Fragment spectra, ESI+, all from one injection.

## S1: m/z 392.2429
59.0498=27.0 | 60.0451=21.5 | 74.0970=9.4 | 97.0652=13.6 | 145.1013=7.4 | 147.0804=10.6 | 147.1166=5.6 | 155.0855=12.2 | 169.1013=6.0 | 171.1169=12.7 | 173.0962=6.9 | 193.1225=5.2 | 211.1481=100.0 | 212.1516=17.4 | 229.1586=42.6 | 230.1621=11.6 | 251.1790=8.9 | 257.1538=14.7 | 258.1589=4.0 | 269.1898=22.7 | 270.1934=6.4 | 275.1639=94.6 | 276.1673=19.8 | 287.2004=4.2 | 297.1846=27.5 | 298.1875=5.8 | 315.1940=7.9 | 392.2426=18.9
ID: Best ion formula, uncertain: C22H34NO5+. This ion alone may not settle the call. tR 118 s.
Assigned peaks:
392.2426: C22H34NO5+ precursor
297.1846: C20H25O2+ (loss of C2H9NO3)
287.2004: C19H27O2+ (loss of C3H7NO3)
275.1639: C17H23O3+ (loss of C5H11NO2)
269.1898: C19H25O+ (loss of C3H9NO4)
257.1538: C17H21O2+ (loss of C5H13NO3)
251.1790: C19H23+ (loss of C3H11NO5)
229.1586: C16H21O+ (loss of C6H13NO4)
211.1481: C16H19+ (loss of C6H15NO5)
193.1225: C12H17O2+ (loss of C10H17NO3)
173.0962: C12H13O+
169.1013: C13H13+
155.0855: C12H11+
147.0804: C10H11O+
97.0652: C6H9O+
74.0970: C4H12N+
60.0451: C2H6NO+
59.0498: C3H7O+

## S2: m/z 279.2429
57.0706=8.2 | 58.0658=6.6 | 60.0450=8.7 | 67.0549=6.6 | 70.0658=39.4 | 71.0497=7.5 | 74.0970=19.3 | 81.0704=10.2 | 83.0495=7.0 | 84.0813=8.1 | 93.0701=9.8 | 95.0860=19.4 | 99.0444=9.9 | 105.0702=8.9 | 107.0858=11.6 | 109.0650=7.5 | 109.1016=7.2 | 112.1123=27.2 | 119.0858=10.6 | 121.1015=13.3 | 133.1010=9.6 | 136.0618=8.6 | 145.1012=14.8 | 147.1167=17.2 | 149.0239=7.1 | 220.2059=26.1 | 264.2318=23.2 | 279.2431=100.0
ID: By mass alone: 119.0858 C9H11+, 112.1123 C7H14N+, 109.1016 C8H13+, 109.0650 C7H9O+, 107.0858 C8H11+, 105.0702 C8H9+, 95.0860 C7H11+, 93.0701 C7H9+, 84.0813 C5H10N+, 83.0495 C5H7O+, 81.0704 C6H9+, 74.0970 C4H12N+, 71.0497 C4H7O+. Commonly read as 84.0813 (lysine or pipecolate immonium), though other structures fit. Formula: undetermined. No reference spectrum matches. tR 120 s.

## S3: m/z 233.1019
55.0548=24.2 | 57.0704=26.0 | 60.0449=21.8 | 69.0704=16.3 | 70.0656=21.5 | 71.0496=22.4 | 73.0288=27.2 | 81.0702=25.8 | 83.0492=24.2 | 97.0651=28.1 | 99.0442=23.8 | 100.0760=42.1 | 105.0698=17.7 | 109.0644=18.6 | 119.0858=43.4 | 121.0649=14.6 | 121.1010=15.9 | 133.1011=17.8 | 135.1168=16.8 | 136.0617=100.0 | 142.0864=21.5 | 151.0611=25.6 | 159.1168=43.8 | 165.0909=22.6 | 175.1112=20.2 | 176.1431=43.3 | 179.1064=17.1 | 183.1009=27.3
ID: Precursor loses C6H10O5 to 71.0496, C6H8O6 to 57.0704. By mass alone: 142.0864 C7H12NO2+, 100.0760 C5H10NO+, 99.0442 C5H7O2+, 97.0651 C6H9O+, 83.0492 C5H7O+, 81.0702 C6H9+, 73.0288 C3H5O2+, 71.0496 C4H7O+, 70.0656 C4H8N+, 69.0704 C5H9+, 60.0449 C2H6NO+, 57.0704 C4H9+. Commonly read as 70.0656 (proline immonium), though other structures fit. Formula: undetermined. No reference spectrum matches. tR 121 s.

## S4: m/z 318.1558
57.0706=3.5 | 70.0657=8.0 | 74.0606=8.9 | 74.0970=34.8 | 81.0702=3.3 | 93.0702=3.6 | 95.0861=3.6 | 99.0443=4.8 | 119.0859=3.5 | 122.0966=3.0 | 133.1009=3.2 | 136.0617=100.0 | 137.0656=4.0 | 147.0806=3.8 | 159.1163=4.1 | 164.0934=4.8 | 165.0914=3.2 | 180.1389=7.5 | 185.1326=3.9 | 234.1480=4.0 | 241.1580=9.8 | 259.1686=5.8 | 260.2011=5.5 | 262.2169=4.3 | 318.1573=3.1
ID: Best ion formula, uncertain: C15H20N5O3+. tR 121 s.
Assigned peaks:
318.1573: C15H20N5O3+ precursor
180.1389: C11H18NO+ (loss of C4H2N4O2)
164.0934: C7H10N5+ (loss of C8H10O3)
99.0443: C5H7O2+
74.0970: C4H12N+
74.0606: C3H8NO+
70.0657: C4H8N+

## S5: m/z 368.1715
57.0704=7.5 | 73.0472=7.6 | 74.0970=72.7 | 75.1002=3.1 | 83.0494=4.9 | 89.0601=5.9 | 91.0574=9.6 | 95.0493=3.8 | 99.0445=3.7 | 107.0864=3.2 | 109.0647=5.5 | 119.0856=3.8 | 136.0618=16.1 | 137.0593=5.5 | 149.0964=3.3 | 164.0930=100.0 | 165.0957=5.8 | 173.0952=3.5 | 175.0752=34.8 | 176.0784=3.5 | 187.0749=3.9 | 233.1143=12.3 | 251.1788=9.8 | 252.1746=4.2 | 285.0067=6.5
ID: By mass alone: 164.0930 C7H10N5+, 109.0647 C7H9O+, 89.0601 C4H9O2+, 74.0970 C4H12N+, 57.0704 C4H9+. Ranked ion formulas (unconfirmed): C19H22N5O3+ 0.36. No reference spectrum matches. tR 122 s.

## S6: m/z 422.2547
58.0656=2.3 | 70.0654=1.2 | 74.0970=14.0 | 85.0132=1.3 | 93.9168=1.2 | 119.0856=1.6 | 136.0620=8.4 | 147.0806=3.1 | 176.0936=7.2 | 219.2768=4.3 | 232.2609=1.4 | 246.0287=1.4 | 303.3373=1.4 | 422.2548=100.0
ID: By mass alone: 119.0856 C9H11+, 74.0970 C4H12N+, 70.0654 C4H8N+, 58.0656 C3H8N+. Formula: undetermined. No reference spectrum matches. tR 125 s.

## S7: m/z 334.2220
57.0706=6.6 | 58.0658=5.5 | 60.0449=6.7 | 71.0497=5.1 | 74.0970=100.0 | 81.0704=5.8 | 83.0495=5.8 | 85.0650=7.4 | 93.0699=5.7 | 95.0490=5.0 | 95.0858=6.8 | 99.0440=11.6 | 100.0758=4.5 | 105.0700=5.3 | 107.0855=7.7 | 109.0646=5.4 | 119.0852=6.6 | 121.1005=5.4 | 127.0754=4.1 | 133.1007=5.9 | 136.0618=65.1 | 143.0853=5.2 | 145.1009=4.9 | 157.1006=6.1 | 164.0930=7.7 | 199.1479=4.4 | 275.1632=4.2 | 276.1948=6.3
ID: Best ion formula, uncertain: C16H32NO6+. A better scan would help confirm this. tR 125 s.
Assigned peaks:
199.1479: C15H19+ (loss of CH13NO6)
143.0853: C11H11+ (loss of C5H21NO6)
127.0754: C7H11O2+
119.0852: C9H11+
109.0646: C7H9O+
107.0855: C8H11+
105.0700: C8H9+
100.0758: C5H10NO+
99.0440: C5H7O2+
95.0858: C7H11+
95.0490: C6H7O+
93.0699: C7H9+
85.0650: C5H9O+
83.0495: C5H7O+
81.0704: C6H9+
74.0970: C4H12N+
71.0497: C4H7O+
60.0449: C2H6NO+
58.0658: C3H8N+
57.0706: C4H9+

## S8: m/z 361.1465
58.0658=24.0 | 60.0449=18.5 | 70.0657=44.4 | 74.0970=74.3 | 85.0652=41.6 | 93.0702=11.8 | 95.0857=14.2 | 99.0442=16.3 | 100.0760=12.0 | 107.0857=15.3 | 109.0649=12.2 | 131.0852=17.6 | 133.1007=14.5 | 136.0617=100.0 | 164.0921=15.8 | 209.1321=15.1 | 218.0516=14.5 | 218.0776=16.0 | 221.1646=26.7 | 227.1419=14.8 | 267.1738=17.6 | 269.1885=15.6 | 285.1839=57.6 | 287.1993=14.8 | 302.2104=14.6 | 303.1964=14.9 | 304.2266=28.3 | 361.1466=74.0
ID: By mass alone: 164.0921 C6H14NO4+, 109.0649 C7H9O+, 107.0857 C8H11+, 100.0760 C5H10NO+, 99.0442 C5H7O2+, 95.0857 C7H11+, 93.0702 C7H9+, 85.0652 C5H9O+, 60.0449 C2H6NO+. Formula: undetermined. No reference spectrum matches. tR 126 s.

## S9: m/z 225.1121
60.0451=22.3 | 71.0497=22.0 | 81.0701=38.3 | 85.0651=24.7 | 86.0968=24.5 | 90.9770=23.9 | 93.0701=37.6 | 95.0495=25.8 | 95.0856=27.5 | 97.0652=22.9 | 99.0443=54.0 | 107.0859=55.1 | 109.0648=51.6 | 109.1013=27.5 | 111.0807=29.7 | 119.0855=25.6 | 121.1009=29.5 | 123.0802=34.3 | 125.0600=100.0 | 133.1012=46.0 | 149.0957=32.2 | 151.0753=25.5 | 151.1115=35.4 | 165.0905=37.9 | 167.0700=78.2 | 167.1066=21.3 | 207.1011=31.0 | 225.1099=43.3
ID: Precursor loses H2O to 207.1011, C2H4O2 to 165.0905, C2H2O3 to 151.1115, C5H8O4 to 93.0701. By mass alone: 151.1115 C10H15O+, 125.0600 C7H9O2+, 123.0802 C8H11O+, 119.0855 C9H11+, 111.0807 C7H11O+, 109.1013 C8H13+, 109.0648 C7H9O+, 107.0859 C8H11+, 99.0443 C5H7O2+, 97.0652 C6H9O+, 95.0856 C7H11+, 95.0495 C6H7O+, 93.0701 C7H9+, 86.0968 C5H12N+, 85.0651 C5H9O+, 81.0701 C6H9+, 71.0497 C4H7O+. Commonly read as 86.0968 (leucine or isoleucine immonium), though other structures fit. Formula: undetermined. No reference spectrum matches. tR 130 s.

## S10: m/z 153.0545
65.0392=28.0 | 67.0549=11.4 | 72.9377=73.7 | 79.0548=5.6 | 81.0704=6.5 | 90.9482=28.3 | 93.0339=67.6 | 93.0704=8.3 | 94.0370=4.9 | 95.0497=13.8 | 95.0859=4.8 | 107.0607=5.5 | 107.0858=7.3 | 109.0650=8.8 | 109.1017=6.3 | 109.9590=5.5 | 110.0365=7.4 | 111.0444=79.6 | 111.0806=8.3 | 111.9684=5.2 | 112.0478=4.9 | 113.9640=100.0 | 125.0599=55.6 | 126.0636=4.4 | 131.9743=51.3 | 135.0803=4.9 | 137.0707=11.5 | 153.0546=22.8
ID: The ion is C8H9O3+. tR 131 s.

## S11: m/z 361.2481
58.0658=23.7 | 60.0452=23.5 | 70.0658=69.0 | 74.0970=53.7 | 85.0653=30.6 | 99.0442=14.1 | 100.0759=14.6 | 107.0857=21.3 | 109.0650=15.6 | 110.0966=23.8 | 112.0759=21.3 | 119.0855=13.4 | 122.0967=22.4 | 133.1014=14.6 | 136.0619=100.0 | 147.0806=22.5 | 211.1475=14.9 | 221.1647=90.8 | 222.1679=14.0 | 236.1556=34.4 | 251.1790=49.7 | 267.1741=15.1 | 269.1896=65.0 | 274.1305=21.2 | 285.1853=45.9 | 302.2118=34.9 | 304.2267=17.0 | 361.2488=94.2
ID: By mass alone: 122.0967 C8H12N+, 119.0855 C9H11+, 112.0759 C6H10NO+, 110.0966 C7H12N+, 109.0650 C7H9O+, 107.0857 C8H11+, 100.0759 C5H10NO+, 99.0442 C5H7O2+, 85.0653 C5H9O+. Formula: undetermined. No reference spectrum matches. tR 131 s.

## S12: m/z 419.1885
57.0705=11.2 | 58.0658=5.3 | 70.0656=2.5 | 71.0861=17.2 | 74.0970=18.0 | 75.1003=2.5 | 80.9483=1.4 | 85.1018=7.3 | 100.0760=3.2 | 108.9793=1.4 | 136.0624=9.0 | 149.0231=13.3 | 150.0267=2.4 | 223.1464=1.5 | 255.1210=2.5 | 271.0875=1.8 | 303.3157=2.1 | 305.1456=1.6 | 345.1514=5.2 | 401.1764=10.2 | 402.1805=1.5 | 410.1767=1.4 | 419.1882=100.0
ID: By mass alone: 149.0231 C8H5O3+, 100.0760 C5H10NO+, 74.0970 C4H12N+, 70.0656 C4H8N+. Commonly read as 149.0231 (phthalate), though other structures fit. Formula: undetermined. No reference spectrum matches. tR 132 s.

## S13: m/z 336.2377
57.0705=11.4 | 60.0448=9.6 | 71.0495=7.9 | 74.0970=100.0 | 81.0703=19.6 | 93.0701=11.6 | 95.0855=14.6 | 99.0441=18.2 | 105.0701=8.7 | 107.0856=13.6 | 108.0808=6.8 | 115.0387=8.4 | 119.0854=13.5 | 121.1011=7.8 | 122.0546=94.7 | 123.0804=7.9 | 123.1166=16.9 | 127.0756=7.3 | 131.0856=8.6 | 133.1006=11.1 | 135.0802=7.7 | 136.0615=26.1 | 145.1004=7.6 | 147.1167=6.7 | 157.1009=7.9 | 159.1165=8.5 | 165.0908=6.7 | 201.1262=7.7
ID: Best ion formula, uncertain: C16H34NO6+. This spectrum alone may not be enough to confirm it. tR 138 s.
Assigned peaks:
165.0908: C10H13O2+ (loss of C6H21NO4)
135.0802: C9H11O+
127.0756: C7H11O2+
123.0804: C8H11O+
119.0854: C9H11+
115.0387: C5H7O3+
107.0856: C8H11+
105.0701: C8H9+
99.0441: C5H7O2+
95.0855: C7H11+
93.0701: C7H9+
81.0703: C6H9+
71.0495: C4H7O+
57.0705: C4H9+

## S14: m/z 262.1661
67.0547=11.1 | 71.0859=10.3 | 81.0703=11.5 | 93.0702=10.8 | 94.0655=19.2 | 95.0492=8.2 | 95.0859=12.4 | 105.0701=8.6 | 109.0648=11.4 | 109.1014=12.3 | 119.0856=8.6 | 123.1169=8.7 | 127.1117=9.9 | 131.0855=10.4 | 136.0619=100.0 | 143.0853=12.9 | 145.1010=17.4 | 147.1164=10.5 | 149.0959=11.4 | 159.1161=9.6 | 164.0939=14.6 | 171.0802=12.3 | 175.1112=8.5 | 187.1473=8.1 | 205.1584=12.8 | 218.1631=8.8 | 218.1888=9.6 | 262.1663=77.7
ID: By mass alone: 127.1117 C8H15O+, 109.1014 C8H13+, 95.0859 C7H11+, 81.0703 C6H9+, 71.0859 C5H11+, 67.0547 C5H7+. Formula: undetermined. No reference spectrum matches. tR 139 s.

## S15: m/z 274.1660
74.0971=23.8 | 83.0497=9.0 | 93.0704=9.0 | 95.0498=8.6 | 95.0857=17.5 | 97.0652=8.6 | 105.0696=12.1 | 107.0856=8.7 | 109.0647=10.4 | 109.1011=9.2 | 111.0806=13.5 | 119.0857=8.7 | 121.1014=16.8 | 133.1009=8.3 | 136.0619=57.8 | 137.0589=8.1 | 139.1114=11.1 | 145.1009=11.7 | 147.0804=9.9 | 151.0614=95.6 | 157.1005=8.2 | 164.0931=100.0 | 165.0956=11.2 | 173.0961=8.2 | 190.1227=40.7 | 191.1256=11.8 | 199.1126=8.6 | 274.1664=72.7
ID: Ranked ion formulas (unconfirmed): C14H20N5O+ 0.58. Top candidate: [M+H]+ of C14H19N5O. If C14H20N5O+: fragments: 190.1227 C12H16NO+, 164.0931 C7H10N5+, 151.0614 C6H7N4O+, 147.0804 C10H11O+, 139.1114 C9H15O+, 119.0857 C9H11+, 111.0806 C7H11O+, 109.1011 C8H13+, 109.0647 C7H9O+, 107.0856 C8H11+, 105.0696 C8H9+, 97.0652 C6H9O+, 95.0857 C7H11+, 95.0498 C6H7O+, 93.0704 C7H9+, 83.0497 C5H7O+, 74.0971 C4H12N+. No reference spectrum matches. tR 140 s.

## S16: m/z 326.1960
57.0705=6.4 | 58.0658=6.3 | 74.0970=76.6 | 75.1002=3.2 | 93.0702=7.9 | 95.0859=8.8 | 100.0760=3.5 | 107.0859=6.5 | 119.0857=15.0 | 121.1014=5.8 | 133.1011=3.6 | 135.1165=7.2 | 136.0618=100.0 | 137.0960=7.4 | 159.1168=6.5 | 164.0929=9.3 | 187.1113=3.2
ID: Best ion formula, uncertain: C17H28NO5+. This spectrum alone may not be enough to confirm it. tR 142 s.

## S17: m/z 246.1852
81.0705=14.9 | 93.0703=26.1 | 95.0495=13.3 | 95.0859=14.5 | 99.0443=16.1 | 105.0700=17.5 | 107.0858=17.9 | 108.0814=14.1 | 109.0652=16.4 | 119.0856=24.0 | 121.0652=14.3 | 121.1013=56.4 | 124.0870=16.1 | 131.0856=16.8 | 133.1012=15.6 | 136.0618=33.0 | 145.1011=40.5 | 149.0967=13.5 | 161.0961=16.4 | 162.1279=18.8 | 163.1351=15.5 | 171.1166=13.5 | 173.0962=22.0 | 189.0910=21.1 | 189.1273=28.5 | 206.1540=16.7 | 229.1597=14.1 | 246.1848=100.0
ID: Best ion formula, uncertain: C16H24NO+. tR 143 s.
Assigned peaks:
246.1848: C16H24NO+ precursor
229.1597: C16H21O+ (loss of NH3)
206.1540: C13H20NO+ (loss of C3H4)
189.1273: C13H17O+ (loss of C3H7N)
173.0962: C12H13O+ (loss of C4H11N)
163.1351: C11H17N+•
162.1279: C11H16N+ (loss of C5H8O)
161.0961: C11H13O+ (loss of C5H11N)
149.0967: C10H13O+ (loss of C6H11N)
121.0652: C8H9O+ (loss of C8H15N)
119.0856: C9H11+ (loss of C7H13NO)
109.0652: C7H9O+ (loss of C9H15N)
108.0814: C7H10N+ (loss of C9H14O)
107.0858: C8H11+ (loss of C8H13NO)
105.0700: C8H9+ (loss of C8H15NO)
95.0859: C7H11+ (loss of C9H13NO)
95.0495: C6H7O+ (loss of C10H17N)
93.0703: C7H9+ (loss of C9H15NO)
81.0705: C6H9+ (loss of C10H15NO)

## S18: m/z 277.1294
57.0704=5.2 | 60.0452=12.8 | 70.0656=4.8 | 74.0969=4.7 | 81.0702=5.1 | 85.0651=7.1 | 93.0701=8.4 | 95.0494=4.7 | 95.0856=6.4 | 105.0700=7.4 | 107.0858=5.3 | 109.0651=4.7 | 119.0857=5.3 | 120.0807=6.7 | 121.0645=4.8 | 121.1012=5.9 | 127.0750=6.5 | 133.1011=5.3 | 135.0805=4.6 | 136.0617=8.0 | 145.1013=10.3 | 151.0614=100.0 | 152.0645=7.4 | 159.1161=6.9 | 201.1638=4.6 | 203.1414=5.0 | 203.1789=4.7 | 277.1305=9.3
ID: Ranked ion formulas (unconfirmed): C13H17N4O3+ 0.50. Top candidate: [M+H]+ of C13H16N4O3. If C13H17N4O3+: fragments: 151.0614 C6H7N4O+, 135.0805 C9H11O+, 127.0750 C7H11O2+, 121.0645 C8H9O+, 120.0807 C8H10N+, 119.0857 C9H11+, 109.0651 C7H9O+, 107.0858 C8H11+, 105.0700 C8H9+, 95.0856 C7H11+, 95.0494 C6H7O+, 93.0701 C7H9+, 85.0651 C5H9O+, 81.0702 C6H9+, 74.0969 C4H12N+, 70.0656 C4H8N+, 60.0452 C2H6NO+, 57.0704 C4H9+. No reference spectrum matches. tR 144 s.

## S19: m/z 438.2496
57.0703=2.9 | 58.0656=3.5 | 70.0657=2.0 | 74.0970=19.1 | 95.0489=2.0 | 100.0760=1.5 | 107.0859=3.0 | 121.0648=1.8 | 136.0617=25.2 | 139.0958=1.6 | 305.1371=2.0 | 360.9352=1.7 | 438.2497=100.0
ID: By mass alone: 121.0648 C8H9O+, 107.0859 C8H11+, 100.0760 C5H10NO+, 95.0489 C6H7O+, 70.0657 C4H8N+, 58.0656 C3H8N+, 57.0703 C4H9+. Formula: undetermined. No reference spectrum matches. tR 144 s.

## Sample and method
Source given for the study: environmental samples
Mass spectrometer: Q Exactive HF
Preparation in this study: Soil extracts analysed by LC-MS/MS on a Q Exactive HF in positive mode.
Sample: method: positive mode LC-MS/MS, Q Exactive HF; setting: forest; material: forest soil
Project: Tuebingen Forest Soil Meta-Metabolome
